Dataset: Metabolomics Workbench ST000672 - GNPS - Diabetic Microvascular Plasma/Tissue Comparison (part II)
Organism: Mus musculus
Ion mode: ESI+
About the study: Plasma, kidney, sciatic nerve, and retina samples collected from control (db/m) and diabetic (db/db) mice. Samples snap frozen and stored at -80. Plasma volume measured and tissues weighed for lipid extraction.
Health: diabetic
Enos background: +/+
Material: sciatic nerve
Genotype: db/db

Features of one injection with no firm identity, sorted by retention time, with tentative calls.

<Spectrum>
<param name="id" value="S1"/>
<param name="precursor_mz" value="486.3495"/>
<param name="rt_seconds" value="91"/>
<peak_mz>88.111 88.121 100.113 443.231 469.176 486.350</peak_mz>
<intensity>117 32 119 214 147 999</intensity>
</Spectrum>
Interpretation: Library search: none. No formula scored well. Small ions: 100.113 C6H14N+, 88.111 C5H14N+.

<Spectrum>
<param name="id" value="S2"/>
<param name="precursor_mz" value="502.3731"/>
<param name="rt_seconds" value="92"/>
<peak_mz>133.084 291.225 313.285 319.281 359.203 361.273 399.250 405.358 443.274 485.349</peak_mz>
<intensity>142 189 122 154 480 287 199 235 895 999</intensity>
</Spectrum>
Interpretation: Tentative composition C27H52NO7+. A better scan would help confirm this.

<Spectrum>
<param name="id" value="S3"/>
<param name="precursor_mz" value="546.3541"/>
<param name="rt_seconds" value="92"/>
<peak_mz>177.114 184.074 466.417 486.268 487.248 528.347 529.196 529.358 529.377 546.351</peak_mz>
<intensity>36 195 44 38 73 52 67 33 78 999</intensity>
<assignment>"" "" "" "" "" "C28H51NO6P+ loss of H2O" "" "" "" "precursor"</assignment>
</Spectrum>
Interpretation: Likely the lipid LPC 20:3 (C28H52NO7P, [M+H]+). Estimated probability 0.79.

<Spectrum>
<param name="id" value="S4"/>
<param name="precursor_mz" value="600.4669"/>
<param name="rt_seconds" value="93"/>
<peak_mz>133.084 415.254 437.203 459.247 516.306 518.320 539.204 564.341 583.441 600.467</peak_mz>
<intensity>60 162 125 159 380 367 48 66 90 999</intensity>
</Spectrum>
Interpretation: The ion is C30H66NO10+. A better scan would help confirm this.

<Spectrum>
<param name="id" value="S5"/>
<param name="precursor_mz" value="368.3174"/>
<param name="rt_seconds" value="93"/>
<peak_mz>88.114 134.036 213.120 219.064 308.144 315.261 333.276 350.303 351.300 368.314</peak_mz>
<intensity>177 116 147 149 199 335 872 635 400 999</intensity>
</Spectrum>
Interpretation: Tentative composition C22H42NO3+. A better scan would help confirm this.

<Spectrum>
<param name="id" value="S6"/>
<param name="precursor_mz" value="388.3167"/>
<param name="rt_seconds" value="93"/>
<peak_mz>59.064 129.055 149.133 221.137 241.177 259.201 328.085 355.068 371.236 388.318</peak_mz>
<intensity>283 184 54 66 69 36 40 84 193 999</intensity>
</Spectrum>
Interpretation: Tentative composition C25H42NO2+. A better scan would help confirm this.

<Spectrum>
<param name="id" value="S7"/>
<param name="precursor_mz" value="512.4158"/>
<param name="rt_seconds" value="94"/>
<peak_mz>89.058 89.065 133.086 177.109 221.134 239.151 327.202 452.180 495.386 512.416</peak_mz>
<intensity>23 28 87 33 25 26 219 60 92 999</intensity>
<assignment>"" "" "C6H13O3+" "" "" "C13H21NO3+•" "C14H31O8+" "" "C26H55O8+ loss of NH3" "precursor"</assignment>
</Spectrum>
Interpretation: Tentative composition C26H58NO8+. A better scan would help confirm this. Estimated probability 0.68.
Ranked candidates for C26H54O8 [M+NH4]+: Dodecylheptaglycol, CCCCCCCCCCCCOCCOCCOCCOCCOCCOCCOCCO 0.41; something else 0.59

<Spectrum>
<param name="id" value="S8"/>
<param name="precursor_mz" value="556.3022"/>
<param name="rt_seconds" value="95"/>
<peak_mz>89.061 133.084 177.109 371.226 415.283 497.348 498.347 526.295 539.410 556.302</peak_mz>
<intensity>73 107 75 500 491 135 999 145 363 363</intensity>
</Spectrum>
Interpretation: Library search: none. No formula scored well. Mass differences fit CH2O to 526.295, C2H8NO4P to 415.283.

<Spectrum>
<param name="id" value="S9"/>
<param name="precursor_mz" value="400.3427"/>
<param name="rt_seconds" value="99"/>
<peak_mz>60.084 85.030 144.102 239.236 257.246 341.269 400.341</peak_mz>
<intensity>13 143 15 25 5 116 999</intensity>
<assignment>"" "" "C7H14NO2+" "C16H31O+" "" "C20H37O4+ loss of C3H9N" "precursor"</assignment>
</Spectrum>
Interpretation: The ion is C23H46NO4+. Likely class: Fatty Acyls. Estimated probability 1.00.

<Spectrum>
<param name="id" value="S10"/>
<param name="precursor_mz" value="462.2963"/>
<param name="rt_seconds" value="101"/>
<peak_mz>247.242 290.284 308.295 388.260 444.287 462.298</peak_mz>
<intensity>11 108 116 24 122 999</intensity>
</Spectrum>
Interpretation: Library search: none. Ranked ion formulas (unconfirmed): C23H45NO6P+ 0.45; C25H40N3O5+ 0.26; C30H40NO3+ 0.23. Mass differences fit H2O to 444.287.

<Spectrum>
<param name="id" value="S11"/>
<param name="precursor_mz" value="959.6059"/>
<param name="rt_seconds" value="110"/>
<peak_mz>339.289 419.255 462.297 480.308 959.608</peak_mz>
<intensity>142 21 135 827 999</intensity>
<assignment>"C21H39O3+" "" "" "" "precursor"</assignment>
</Spectrum>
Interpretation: Tentative composition C46H93N2O14P2+. Likely class: Glycerophospholipids. Estimated probability 0.85.

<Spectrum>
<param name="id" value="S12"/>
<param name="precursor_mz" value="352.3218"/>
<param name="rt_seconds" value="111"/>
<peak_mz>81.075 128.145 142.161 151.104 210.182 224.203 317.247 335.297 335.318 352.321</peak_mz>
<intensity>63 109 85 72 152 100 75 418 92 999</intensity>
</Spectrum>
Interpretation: Tentative composition C22H42NO2+.

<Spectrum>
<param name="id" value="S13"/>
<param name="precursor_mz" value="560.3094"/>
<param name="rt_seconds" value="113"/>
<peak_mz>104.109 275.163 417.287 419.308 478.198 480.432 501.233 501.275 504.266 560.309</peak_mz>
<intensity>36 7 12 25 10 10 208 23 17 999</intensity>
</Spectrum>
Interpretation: Tentative composition C26H52KNO7P+. A better scan would help confirm this.

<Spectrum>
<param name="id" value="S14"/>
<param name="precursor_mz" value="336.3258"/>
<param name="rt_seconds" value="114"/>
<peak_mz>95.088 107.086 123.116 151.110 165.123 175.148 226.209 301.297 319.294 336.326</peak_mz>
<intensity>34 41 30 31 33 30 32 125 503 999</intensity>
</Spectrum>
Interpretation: Tentative composition C22H42NO+. A better scan would help confirm this.

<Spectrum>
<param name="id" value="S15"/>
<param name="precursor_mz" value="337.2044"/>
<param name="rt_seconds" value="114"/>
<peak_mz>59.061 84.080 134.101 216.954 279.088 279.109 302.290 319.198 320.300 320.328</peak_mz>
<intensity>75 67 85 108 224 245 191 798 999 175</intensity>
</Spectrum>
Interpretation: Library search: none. No formula scored well. Small ions: 84.080 C5H10N+, 59.061 C2H7N2+.

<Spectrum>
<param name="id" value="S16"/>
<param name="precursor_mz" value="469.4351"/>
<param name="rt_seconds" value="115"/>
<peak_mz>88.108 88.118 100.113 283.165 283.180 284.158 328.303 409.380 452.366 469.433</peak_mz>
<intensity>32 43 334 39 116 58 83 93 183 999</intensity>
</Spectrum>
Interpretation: Tentative composition C28H57N2O3+.

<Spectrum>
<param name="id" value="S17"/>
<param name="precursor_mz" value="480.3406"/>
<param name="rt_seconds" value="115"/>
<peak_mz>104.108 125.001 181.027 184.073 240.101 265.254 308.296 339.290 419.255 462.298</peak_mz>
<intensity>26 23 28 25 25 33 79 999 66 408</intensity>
<assignment>"" "" "" "" "" "" "C20H38NO+" "C21H39O3+" "" ""</assignment>
</Spectrum>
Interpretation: Tentative composition C24H51NO6P+. Estimated probability 0.57.

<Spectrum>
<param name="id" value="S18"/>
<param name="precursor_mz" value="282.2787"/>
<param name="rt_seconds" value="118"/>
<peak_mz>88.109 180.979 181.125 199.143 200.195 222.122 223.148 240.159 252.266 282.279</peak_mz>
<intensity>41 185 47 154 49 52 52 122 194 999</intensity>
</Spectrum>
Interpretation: Tentative composition C18H36NO+.

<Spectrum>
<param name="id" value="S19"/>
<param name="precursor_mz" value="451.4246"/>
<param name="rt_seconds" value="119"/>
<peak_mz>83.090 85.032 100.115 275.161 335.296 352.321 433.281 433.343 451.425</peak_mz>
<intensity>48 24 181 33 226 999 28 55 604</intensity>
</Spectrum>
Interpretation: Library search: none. Ranked ion formulas (unconfirmed): C28H55N2O2+ 0.44.

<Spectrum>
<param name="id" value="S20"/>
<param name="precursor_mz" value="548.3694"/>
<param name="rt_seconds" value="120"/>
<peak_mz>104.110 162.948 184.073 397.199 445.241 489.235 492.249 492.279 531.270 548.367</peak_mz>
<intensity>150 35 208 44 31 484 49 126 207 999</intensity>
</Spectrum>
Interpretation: The ion is C28H55NO7P+. A better scan would help confirm this.

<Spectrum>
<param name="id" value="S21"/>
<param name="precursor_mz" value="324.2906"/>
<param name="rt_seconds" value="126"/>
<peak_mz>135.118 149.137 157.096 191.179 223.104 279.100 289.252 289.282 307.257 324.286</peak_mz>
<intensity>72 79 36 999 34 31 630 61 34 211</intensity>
<assignment>"" "" "" "C14H23+" "" "" "C20H33O+ loss of H2O + NH3" "" "" "precursor"</assignment>
</Spectrum>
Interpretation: C20H38NO2+; most likely C20H34O2 as [M+NH4]+. No structure assigned. Estimated probability 0.86.

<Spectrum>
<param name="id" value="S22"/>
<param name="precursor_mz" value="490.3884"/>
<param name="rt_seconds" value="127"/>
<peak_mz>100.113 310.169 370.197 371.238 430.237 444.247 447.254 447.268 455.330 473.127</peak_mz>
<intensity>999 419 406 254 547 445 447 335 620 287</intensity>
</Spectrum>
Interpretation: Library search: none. No formula scored well. Small ions: 100.113 C6H14N+.

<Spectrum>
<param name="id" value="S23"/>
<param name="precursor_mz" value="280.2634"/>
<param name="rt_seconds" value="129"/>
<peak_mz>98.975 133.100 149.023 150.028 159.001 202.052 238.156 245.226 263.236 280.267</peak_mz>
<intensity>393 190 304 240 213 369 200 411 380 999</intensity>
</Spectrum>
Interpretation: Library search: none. No formula scored well. Mass differences fit H2O + NH3 to 245.226.

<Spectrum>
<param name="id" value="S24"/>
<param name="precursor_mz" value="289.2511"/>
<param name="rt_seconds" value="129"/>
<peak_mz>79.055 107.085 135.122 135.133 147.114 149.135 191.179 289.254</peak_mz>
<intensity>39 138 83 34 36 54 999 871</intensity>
<assignment>"" "C8H11+" "" "" "" "" "C14H23+ loss of C6H10O" "precursor"</assignment>
</Spectrum>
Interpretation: C20H33O+; most likely C20H32O as [M+H]+. No structure assigned. Estimated probability 0.71.

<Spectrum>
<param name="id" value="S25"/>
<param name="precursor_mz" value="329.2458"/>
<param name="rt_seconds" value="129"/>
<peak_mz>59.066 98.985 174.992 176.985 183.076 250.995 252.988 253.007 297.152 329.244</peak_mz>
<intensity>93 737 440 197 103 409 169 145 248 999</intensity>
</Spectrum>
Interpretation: Tentative composition C20H34NaO2+. Another ion of the same compound would help confirm this.

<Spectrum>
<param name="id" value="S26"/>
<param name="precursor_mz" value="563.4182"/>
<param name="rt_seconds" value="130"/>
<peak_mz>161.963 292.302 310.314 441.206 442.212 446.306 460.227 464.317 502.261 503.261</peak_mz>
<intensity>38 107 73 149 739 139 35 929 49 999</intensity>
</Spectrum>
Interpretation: Tentative composition C29H60N2O6P+.

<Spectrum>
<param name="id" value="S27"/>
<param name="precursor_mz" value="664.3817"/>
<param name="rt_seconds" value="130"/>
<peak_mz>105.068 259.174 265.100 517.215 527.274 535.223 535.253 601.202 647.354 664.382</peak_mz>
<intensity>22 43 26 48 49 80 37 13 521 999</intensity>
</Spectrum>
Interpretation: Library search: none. No formula scored well. Mass differences fit NH3 to 647.354.

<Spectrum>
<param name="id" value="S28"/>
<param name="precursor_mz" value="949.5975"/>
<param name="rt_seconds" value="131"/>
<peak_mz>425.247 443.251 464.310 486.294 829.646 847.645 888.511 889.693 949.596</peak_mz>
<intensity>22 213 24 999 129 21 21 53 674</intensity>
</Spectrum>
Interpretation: Tentative composition C46H92N2NaO12P2+. Another ion of the same compound would help confirm this. Estimated probability 0.56.

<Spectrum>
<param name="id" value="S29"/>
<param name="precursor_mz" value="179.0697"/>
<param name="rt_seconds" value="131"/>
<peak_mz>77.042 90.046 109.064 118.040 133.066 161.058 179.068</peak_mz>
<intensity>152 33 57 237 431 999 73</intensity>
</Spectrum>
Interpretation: The ion is C10H11O3+. Possibly formed in the source.

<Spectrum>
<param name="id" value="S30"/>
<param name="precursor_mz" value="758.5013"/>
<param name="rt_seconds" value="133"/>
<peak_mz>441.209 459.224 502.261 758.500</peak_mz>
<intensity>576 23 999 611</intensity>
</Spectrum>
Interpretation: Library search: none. Ranked ion formulas (unconfirmed): C40H72NO12+ 0.15.

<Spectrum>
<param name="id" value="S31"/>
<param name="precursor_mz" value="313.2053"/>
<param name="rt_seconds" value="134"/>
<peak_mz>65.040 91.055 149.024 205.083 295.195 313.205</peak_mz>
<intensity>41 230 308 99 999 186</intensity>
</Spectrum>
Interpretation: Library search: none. No formula scored well. Mass differences fit H2O to 295.195. Small ions: 91.055 C7H7+. Often a marker: 91.055 (benzyl or tropylium); isomers are possible.

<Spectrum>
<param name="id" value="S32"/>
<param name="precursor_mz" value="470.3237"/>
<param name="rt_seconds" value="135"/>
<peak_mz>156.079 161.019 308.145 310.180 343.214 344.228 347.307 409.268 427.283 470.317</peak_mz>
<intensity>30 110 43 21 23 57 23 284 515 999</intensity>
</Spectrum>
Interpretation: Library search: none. Ranked ion formulas (unconfirmed): C22H49NO7P+ 0.20.

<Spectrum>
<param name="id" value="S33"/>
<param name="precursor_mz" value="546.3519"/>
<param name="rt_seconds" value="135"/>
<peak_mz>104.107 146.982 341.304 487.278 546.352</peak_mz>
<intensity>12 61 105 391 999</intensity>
<assignment>"" "C2H5NaO4P+" "C21H41O3+" "C23H45NaO7P+ loss of C3H9N" "precursor"</assignment>
</Spectrum>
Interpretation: Likely the lipid LPC 18:0 (C26H54NO7P, [M+Na]+). Estimated probability 0.74.

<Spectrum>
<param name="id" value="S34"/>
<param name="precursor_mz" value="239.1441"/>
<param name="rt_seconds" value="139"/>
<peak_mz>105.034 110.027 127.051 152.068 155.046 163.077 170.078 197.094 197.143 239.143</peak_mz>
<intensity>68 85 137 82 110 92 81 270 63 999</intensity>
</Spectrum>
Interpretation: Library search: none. No formula scored well.
